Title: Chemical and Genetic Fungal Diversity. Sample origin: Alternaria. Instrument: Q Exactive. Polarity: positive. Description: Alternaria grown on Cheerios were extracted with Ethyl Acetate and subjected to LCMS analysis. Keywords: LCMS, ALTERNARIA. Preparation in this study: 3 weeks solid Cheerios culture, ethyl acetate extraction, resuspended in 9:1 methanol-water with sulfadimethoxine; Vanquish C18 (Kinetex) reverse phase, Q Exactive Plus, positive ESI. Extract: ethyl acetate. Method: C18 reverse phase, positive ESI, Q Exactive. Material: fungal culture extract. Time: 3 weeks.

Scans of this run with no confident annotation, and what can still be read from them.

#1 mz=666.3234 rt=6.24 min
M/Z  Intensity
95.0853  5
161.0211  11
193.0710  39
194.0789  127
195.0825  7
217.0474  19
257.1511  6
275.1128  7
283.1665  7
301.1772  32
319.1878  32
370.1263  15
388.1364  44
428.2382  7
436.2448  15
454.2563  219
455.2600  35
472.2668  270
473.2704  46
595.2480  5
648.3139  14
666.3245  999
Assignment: Ranked ion formulas (unconfirmed): C35H49NNaO10+ (score 0.21, explains 98%).

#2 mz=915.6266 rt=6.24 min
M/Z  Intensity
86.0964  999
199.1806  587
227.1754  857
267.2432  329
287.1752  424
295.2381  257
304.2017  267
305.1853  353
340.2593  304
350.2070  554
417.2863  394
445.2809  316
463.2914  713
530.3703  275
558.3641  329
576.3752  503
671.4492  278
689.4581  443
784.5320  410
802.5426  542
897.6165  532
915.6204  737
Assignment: Precursor loses H2O to 897.6165. By mass alone: 86.0964 C5H12N+. Possible markers: 86.0964 (leucine or isoleucine immonium).

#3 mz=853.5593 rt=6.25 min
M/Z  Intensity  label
81.0699  792  C6H9+
93.0699  675  C7H9+
95.0856  861  C7H11+
105.0700  341  C8H9+
107.0856  963  C8H11+
109.1012  751  C8H13+
119.0856  526  C9H11+
121.1012  926  C9H13+
123.1168  415  C9H15+
133.1013  588  C10H13+
135.1169  999  C10H15+
145.1013  358  C11H13+
147.1169  692  C11H15+
149.1326  707  C11H17+
159.1169  504  C12H15+
161.1325  499  C12H17+
163.1482  300  C12H19+
171.1169  311  C13H15+
173.1325  493  C13H17+
185.1326  358  C14H17+
187.1482  376  C14H19+
793.5392  485  C52H73O6+ (C2H4O2 lost)
Assignment: Ion formula probably C54H77O8+. Another ion of the same compound would help confirm this. Estimated probability 0.81.

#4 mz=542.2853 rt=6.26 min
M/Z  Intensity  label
86.0965  39
104.1070  176  C5H14NO+
117.0546  88  C5H9O3+
120.9661  187
146.9818  74  C2H5NaO4P+
157.0471  22
219.0029  87  C5H9NaO6P+
237.0135  999  C5H11NaO7P+
238.0169  29
306.2791  28
337.2735  21
426.2385  15
483.2482  114  C23H41NaO7P+ (C2H5NO lost)
484.2526  13
542.2863  59  precursor
Assignment: Ion formula probably C25H46NNaO8P+. Estimated probability 0.51.

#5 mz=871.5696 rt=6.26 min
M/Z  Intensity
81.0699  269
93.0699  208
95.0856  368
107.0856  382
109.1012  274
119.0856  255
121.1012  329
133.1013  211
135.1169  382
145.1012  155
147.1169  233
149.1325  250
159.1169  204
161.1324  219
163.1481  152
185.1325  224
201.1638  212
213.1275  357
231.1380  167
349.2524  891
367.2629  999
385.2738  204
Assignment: By mass alone: 163.1481 C12H19+, 161.1324 C12H17+, 159.1169 C12H15+, 149.1325 C11H17+, 147.1169 C11H15+, 145.1012 C11H13+, 135.1169 C10H15+, 133.1013 C10H13+, 121.1012 C9H13+, 119.0856 C9H11+, 109.1012 C8H13+, 107.0856 C8H11+, 95.0856 C7H11+, 93.0699 C7H9+, 81.0699 C6H9+.

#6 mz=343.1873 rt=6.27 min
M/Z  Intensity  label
60.0446  35
81.0700  11
95.0855  11
163.0751  11
284.2949  28
299.1980  999  C18H28NaO2+ (CO2 lost)
300.2014  102
302.3052  28
325.1769  33
340.2245  36
343.1877  660  precursor
Assignment: Likely formula C19H28O4 ([M+Na]+, ion C19H28NaO4+). Estimated probability 0.78.

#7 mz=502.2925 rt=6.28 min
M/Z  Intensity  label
69.0700  13
81.0700  15
95.0856  14
98.0600  18
195.0030  76
306.2791  999  C20H36NO+ (C5H9O6P lost)
307.2824  120
440.2177  10
458.2302  135  C22H37NO7P+ (C3H8 lost)
459.2337  24
Assignment: Ion formula probably C25H45NO7P+. Estimated probability 0.64.
Candidates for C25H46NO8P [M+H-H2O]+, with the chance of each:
CCCCCC=CCC=CCCCCCCCC(=O)NCCOP(=O)(O)OCC(O)COC(C)=O: 31%
other: 69%

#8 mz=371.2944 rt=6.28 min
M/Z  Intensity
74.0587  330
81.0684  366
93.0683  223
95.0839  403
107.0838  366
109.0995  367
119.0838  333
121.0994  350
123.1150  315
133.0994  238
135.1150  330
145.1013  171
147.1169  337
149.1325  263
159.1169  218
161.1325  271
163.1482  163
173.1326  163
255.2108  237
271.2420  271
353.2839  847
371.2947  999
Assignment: Ion formula C25H39O2+; adduct and structure open. This scan alone may not settle the call.

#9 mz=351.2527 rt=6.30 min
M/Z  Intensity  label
67.0544  299  C5H7+
69.0700  221  C5H9+
81.0699  433  C6H9+
93.0699  381  C7H9+
95.0492  227  C6H7O+
95.0855  467  C7H11+
107.0855  362  C8H11+
109.1012  326  C8H13+
119.0856  215  C9H11+
121.1012  220  C9H13+
133.1013  247  C10H13+
135.1169  315  C10H15+
147.1168  200  C11H15+
151.1117  452  C10H15O+
161.1325  193  C12H17+ (C9H18O4 lost)
185.1326  317  C14H17+ (C7H18O4 lost)
186.1358  372
213.1275  401
214.1308  673
277.2161  621  C18H29O2+ (C3H6O2 lost)
322.2609  999
323.2650  206
Assignment: Ion formula C21H35O4+; adduct and structure open. Estimated probability 1.00.

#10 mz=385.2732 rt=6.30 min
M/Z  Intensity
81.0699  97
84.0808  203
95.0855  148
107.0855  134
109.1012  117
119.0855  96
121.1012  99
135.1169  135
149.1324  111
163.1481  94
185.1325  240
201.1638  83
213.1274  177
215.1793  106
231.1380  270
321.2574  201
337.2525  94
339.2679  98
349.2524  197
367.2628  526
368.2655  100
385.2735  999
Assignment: Precursor loses H2O to 367.2628, 2 H2O to 349.2524, CH2O2 to 339.2679, CH2O2 + H2O to 321.2574. By mass alone: 163.1481 C12H19+, 149.1324 C11H17+, 135.1169 C10H15+, 121.1012 C9H13+, 119.0855 C9H11+, 109.1012 C8H13+, 107.0855 C8H11+, 95.0855 C7H11+, 84.0808 C5H10N+, 81.0699 C6H9+. Possible markers: 84.0808 (lysine or pipecolate immonium).

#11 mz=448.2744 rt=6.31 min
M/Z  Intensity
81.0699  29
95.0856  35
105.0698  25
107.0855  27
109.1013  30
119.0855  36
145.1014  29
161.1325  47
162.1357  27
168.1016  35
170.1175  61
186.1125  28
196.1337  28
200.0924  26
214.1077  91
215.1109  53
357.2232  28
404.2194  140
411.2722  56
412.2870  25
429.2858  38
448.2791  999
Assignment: By mass alone: 170.1175 C9H16NO2+, 161.1325 C12H17+, 145.1014 C11H13+, 119.0855 C9H11+, 109.1013 C8H13+, 107.0855 C8H11+, 105.0698 C8H9+, 95.0856 C7H11+, 81.0699 C6H9+.

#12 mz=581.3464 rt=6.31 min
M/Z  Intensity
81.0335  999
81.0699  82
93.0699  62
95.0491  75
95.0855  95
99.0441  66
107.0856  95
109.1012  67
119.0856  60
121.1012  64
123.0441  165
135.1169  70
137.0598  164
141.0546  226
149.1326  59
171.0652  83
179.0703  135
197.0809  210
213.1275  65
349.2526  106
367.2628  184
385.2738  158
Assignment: Ranked ion formulas (unconfirmed): C35H49O7+ (score 0.69, explains 100%). If C35H49O7+: main product ions: 385.2738 C25H37O3+, 367.2628 C25H35O2+, 349.2526 C25H33O+, 213.1275 C15H17O+, 197.0809 C10H13O4+, 179.0703 C10H11O3+, 171.0652 C8H11O4+, 149.1326 C11H17+, 141.0546 C7H9O3+, 137.0598 C8H9O2+, 135.1169 C10H15+, 123.0441 C7H7O2+, 121.1012 C9H13+, 119.0856 C9H11+, 109.1012 C8H13+, 107.0856 C8H11+, 99.0441 C5H7O2+, 95.0855 C7H11+, 95.0491 C6H7O+, 93.0699 C7H9+, 81.0699 C6H9+, 81.0335 C5H5O+.

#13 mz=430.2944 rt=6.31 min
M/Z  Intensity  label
95.0855  102  C7H11+
97.0648  105  C6H9O+
107.0855  85  C8H11+
119.0855  82  C9H11+
161.1327  137  C12H17+
163.1485  84  C12H19+
170.1176  334  C9H16NO2+ from *c1c(O)c(C(C)CC)n(C)c1O
182.1176  201  C10H16NO2+
196.1335  92  C11H18NO2+
214.1075  999  C10H16NO4+
271.2058  94  C19H27O+ (C7H13NO3 lost)
340.2272  120  C22H30NO2+ (C4H10O2 lost)
350.2554  78
351.2592  333
358.2374  116  C22H32NO3+ from *C1C=CC2CC(C)CC(C)C2C1C(=O)c1c(O)c(C(C)CC)n(C)c1O
368.2646  86
369.2697  414
370.2729  80
394.2739  149  C26H36NO2+ (2 H2O lost)
412.2846  742  C26H38NO3+ (H2O lost)
413.2883  131
430.2969  186  precursor
Assignment: Likely CCC(C)c1c(O)c(C(=O)C2C3C(C)CC(C)CC3C=CC2C2(C)OC2C)c(O)n1C (C26H39NO4, [M+H]+). Estimated probability 0.71.
Candidates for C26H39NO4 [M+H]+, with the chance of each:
CCC(C)c1c(O)c(C(=O)C2C3C(C)CC(C)CC3C=CC2C2(C)OC2C)c(O)n1C: 71%
C=C(C(C)O)C1C=CC2CC(C)CC(C)C2C1C(O)=C1C(=O)C(C(C)CC)N(C)C1=O: 8%
CC1=CC2CC(C)CC(C)C2C(C(=O)C2=C(O)C(C(C)C)N(C)C2=O)C1C1(C)OC1C: 3%
other: 18%

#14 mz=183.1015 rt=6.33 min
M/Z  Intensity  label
55.0545  37  C4H7+ (C6H8O3 lost)
67.0544  29  C5H7+ (C5H8O3 lost)
81.0699  40  C6H9+ (C4H6O3 lost)
83.0492  28  C5H7O+ (C5H8O2 lost)
93.0699  33  C7H9+ (C3H6O3 lost)
95.0492  45  C6H7O+ (C4H8O2 lost)
95.0856  45  C7H11+ (C3H4O3 lost)
111.0441  106  C6H7O2+ (C4H8O lost)
113.9637  29
119.0856  41  C9H11+ (CH2O2 + H2O lost)
123.0440  147  C7H7O2+ (C3H8O lost)
123.0804  44  C8H11O+ (C2H4O2 lost)
125.0598  87  C7H9O2+ (C3H6O lost)
137.0962  36  C9H13O+ (CH2O2 lost)
139.0754  92  C8H11O2+ (C2H4O lost)
141.0546  50  C7H9O3+ (C3H6 lost)
147.0804  26  C10H11O+ (2 H2O lost)
147.1167  39
165.0910  120  C10H13O2+ (H2O lost)
165.1274  31
167.0704  59  C9H11O3+ (CH4 lost)
183.1016  999  precursor
Assignment: Likely formula C10H14O3 ([M+H]+, ion C10H15O3+). Estimated probability 0.86.

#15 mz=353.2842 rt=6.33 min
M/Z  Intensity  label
67.0544  122  C5H7+
81.0699  281  C6H9+
93.0699  183  C7H9+
95.0855  262  C7H11+
107.0855  182  C8H11+
109.1012  214  C8H13+
119.0855  210  C9H11+
121.0648  107  C8H9O+
121.1012  154  C9H13+
123.1168  111  C9H15+
133.1012  140  C10H13+
135.1168  138  C10H15+
145.1012  136  C11H13+
147.1169  107  C11H15+
149.1326  114  C11H17+
159.1169  142  C12H15+ (C13H22O lost)
161.1324  93  C12H17+ (C13H20O lost)
173.1326  106  C13H17+ (C12H20O lost)
255.2108  132  C19H27+ (C6H10O lost)
261.2215  134  C18H29O+ (C7H8 lost)
297.0757  527
353.2844  999  precursor
Assignment: Ion formula C25H37O+; adduct and structure open. Another ion of the same compound would help confirm this. Estimated probability 0.93.
